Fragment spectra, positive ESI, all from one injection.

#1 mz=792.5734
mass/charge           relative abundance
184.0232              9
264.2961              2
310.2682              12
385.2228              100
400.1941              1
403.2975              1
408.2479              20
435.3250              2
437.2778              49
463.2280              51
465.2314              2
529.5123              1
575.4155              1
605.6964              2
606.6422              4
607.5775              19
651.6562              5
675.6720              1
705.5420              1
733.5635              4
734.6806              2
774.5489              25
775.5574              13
Ion formula probably C42H83NO10P+. A better scan would help confirm this. Eluted at 47.6 min.

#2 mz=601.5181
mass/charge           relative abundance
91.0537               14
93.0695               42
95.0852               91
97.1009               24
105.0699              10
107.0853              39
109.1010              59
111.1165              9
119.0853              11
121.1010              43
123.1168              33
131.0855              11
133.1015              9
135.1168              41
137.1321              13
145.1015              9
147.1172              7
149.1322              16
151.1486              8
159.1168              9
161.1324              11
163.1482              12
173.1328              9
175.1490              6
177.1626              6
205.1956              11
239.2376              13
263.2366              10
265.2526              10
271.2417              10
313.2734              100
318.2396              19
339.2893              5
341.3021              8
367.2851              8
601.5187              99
Ion formula probably C39H69O4+. Eluted at 47.7 min.

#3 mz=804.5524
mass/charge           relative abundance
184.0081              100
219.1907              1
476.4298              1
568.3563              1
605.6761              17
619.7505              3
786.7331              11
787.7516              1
Ion formula probably C46H79NO8P+. A better scan would help confirm this. Eluted at 47.8 min.

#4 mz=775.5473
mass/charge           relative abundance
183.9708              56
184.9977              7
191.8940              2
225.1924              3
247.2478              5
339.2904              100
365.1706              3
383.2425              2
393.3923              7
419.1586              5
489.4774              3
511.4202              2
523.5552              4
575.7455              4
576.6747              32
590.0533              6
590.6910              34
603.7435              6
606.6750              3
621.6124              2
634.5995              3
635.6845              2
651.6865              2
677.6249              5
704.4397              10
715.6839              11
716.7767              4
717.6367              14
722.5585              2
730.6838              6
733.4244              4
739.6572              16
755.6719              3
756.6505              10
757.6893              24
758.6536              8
Likely formula C42H79O10P ([M+H]+, ion C42H80O10P+). Some main peaks are unassigned, so the spectrum may be mixed. Eluted at 47.8 min.

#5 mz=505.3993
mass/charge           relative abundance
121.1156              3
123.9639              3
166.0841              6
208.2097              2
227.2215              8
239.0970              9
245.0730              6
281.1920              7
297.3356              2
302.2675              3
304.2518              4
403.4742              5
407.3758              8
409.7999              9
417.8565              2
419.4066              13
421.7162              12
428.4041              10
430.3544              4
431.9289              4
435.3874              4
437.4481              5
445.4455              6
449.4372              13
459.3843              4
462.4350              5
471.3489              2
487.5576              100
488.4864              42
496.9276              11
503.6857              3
Ion formula probably C30H53N2O4+. A better scan would help confirm this. Eluted at 47.9 min.

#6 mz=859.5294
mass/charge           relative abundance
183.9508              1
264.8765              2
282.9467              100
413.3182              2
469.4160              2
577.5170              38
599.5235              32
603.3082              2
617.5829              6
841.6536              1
A weak lead: PI 34:1, C43H81O13P, [M+Na]+. Eluted at 48.0 min.

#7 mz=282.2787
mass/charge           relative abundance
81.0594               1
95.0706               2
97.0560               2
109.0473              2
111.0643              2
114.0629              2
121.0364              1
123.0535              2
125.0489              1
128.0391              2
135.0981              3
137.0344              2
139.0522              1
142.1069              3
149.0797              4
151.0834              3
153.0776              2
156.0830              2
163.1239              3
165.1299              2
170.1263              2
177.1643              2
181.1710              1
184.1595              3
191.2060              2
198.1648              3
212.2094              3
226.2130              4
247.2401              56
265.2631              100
Ion formula probably C18H36NO+. Some main peaks are unassigned, so the spectrum may be mixed. Eluted at 48.0 min.

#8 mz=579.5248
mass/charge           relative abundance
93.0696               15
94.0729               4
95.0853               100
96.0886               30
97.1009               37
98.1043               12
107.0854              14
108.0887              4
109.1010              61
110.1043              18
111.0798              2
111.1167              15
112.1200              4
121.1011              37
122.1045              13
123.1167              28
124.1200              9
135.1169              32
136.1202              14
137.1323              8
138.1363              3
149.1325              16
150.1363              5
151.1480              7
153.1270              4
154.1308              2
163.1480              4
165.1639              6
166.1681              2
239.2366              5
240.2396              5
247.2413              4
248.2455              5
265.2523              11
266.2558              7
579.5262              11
Small ions: 135.1169 C10H15+, 121.1011 C9H13+, 109.1010 C8H13+, 97.1009 C7H13+, 95.0853 C7H11+. Candidate ion formulas, none certain: C39H67N2O+, score 0.10. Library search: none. Eluted at 48.1 min.

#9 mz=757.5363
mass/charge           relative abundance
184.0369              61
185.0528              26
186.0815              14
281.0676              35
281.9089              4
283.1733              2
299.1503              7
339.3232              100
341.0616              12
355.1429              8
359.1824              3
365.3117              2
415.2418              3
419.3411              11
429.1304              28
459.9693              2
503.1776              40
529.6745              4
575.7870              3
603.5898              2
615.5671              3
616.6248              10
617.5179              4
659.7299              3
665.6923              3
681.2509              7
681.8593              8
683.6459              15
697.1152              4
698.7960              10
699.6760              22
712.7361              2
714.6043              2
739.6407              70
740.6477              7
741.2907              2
Ion formula probably C42H78O9P+. A better scan would help confirm this. Eluted at 48.1 min.

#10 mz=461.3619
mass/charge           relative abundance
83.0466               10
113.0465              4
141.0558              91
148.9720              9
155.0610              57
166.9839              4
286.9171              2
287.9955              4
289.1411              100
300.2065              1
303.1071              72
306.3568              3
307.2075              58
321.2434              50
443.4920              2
The ion is C29H49O4+. A better scan would help confirm this. Some main peaks are unassigned, so the spectrum may be mixed. Eluted at 48.1 min.

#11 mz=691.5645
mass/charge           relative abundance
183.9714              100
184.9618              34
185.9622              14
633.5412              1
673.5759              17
Reads as inorganic or metal-containing ion. A better scan would help confirm this. Eluted at 48.2 min.

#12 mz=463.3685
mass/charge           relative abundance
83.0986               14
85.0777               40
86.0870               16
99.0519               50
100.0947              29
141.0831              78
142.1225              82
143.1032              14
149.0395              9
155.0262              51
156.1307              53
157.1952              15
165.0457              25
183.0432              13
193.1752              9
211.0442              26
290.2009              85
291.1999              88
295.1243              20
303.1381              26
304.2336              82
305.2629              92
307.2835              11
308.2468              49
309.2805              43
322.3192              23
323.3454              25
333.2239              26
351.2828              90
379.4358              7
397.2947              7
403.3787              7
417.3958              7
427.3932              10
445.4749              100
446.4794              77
Mass differences fit HCl to 427.3932. Small ions: 157.1952 C11H25+, 142.1225 C8H16NO+. No formula scored well. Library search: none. Eluted at 48.4 min.

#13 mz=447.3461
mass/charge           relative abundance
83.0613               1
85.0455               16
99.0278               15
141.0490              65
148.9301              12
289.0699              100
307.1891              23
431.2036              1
Ion formula probably C28H47O4+. A better scan would help confirm this. Some main peaks are unassigned, so the spectrum may be mixed. Eluted at 48.4 min.

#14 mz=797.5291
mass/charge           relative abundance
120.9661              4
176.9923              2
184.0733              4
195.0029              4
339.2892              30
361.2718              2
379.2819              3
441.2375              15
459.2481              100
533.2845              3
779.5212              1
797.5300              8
Ion formula probably C42H79NaO10P+. Eluted at 48.4 min.

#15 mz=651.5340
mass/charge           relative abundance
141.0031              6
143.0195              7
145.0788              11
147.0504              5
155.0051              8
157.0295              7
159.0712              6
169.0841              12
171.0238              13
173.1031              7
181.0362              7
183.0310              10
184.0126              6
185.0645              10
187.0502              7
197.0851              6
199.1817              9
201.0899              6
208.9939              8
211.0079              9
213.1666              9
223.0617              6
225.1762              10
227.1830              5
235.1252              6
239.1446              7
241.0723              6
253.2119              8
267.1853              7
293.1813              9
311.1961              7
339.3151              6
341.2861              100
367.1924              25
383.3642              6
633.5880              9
The ion is C43H71O4+. A better scan would help confirm this. Eluted at 48.4 min.

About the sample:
Organism: Homo sapiens
MS platform: LTQ Orbitrap Velos
Study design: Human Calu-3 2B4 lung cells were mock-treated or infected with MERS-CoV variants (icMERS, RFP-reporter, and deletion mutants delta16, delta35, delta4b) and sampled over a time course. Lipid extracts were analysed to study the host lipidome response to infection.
Sample metadata: treatment: icMERS-CoV infection; material: Calu-3 2B4 cells; method: lipidomics, positive mode; time: 24 hours
Project: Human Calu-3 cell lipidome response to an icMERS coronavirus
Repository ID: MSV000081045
